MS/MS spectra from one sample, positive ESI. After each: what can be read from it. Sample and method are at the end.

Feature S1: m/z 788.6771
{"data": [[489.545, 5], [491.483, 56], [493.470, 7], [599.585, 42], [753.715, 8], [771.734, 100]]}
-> Best ion formula, uncertain: C49H90NO6+. Much of the strong signal is not assigned to this ion. RT 1532 s.

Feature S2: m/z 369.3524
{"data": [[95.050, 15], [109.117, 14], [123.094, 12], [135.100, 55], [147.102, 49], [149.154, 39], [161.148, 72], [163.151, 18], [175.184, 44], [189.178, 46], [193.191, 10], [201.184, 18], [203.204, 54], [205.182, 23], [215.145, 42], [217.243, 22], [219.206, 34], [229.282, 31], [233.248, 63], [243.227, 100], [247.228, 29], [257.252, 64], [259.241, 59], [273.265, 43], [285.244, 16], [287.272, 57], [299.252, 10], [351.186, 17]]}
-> Best ion formula, uncertain: C27H45+. A better scan would help confirm this. Much of the strong signal is not assigned to this ion. RT 1530 s.

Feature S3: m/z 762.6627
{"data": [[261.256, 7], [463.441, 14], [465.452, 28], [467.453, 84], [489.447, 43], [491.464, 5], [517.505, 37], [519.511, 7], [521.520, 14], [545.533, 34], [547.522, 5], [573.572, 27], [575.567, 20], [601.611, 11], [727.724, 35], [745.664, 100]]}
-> Composition C47H88NO6+; not identified further. A better scan would help confirm this. RT 1538 s.

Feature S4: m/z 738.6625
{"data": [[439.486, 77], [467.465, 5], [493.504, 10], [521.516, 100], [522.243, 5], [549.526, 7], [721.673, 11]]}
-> Composition C45H88NO6+; not identified further. Likely class: Glycerolipids. A better scan would help confirm this. (p = 0.98). RT 1556 s.
Assigned peaks: 549.526 C36H69O3+

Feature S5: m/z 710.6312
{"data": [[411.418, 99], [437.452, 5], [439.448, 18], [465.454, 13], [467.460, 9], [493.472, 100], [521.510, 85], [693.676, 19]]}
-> Composition C43H84NO6+; not identified further. A better scan would help confirm this. RT 1515 s.

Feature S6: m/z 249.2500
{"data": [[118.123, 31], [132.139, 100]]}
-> Unassigned. RT 1539 s.

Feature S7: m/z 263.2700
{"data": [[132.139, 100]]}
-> Best ion formula, uncertain: C14H35N2O2+. (p = 0.74). RT 1535 s.
Assigned peaks: 132.139 C7H18NO+

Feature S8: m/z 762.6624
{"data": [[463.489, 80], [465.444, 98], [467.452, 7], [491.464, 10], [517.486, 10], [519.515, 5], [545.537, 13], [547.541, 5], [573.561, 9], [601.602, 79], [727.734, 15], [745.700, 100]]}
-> Best ion formula, uncertain: C47H88NO6+. A better scan would help confirm this. Much of the strong signal is not assigned to this ion. RT 1530 s.

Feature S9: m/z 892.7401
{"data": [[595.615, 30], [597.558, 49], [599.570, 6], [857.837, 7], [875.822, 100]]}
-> Best ion formula, uncertain: C57H98NO6+. Much of the strong signal is not assigned to this ion. RT 1559 s.

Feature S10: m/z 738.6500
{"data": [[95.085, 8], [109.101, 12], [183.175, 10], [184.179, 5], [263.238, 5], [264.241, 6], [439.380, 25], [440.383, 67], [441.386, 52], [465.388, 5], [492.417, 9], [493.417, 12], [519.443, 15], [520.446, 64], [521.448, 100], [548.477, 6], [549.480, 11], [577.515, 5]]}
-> By mass alone: 109.101 C8H13+, 95.085 C7H11+. RT 1524 s.

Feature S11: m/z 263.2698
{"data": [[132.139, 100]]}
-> Best ion formula, uncertain: C14H35N2O2+. (p = 0.74). RT 1545 s.
Assigned peaks: 132.139 C7H18NO+

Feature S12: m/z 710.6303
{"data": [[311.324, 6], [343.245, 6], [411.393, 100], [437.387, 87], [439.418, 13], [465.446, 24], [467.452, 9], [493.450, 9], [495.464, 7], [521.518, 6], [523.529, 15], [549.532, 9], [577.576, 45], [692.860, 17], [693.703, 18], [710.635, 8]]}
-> Best ion formula, uncertain: C43H84NO6+. A better scan would help confirm this. RT 1527 s.

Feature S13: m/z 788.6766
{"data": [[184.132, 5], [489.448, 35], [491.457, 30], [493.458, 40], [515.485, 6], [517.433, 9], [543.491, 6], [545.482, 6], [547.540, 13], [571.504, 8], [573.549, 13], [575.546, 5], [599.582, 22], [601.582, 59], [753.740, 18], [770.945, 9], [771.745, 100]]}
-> Best ion formula, uncertain: C49H90NO6+. RT 1544 s.

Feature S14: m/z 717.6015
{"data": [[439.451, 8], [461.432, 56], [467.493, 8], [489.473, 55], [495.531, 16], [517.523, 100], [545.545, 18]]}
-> Composition C43H82NaO6+; not identified further. A better scan would help confirm this. RT 1557 s.

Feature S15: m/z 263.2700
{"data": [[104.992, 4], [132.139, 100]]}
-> Best ion formula, uncertain: C14H35N2O2+. (p = 0.74). RT 1527 s.
Assigned peaks: 132.139 C7H18NO+

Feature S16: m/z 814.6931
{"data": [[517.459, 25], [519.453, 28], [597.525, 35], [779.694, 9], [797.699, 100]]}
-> Best ion formula, uncertain: C51H92NO6+. Much of the strong signal is not assigned to this ion. RT 1542 s.

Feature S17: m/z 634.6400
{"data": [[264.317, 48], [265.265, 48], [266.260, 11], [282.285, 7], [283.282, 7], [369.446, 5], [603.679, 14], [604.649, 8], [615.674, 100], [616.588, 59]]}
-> Best ion formula, uncertain: C42H82NO2+. The selected precursor is its M+2 isotope peak. RT 1518 s.

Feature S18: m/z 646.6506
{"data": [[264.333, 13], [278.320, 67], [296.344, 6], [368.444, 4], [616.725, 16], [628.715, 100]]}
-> Likely inorganic or metal-containing ion. (p = 0.80). RT 1532 s.

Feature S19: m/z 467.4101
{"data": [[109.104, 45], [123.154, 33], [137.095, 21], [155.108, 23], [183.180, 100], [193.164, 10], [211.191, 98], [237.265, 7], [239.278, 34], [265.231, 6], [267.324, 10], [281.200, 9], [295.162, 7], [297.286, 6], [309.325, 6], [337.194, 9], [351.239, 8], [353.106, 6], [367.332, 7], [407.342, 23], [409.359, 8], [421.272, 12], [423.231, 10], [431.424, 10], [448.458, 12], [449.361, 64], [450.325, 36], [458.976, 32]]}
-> Best ion formula, uncertain: C29H55O4+. RT 1516 s.

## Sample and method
MS platform: LTQ Velos ETD
Study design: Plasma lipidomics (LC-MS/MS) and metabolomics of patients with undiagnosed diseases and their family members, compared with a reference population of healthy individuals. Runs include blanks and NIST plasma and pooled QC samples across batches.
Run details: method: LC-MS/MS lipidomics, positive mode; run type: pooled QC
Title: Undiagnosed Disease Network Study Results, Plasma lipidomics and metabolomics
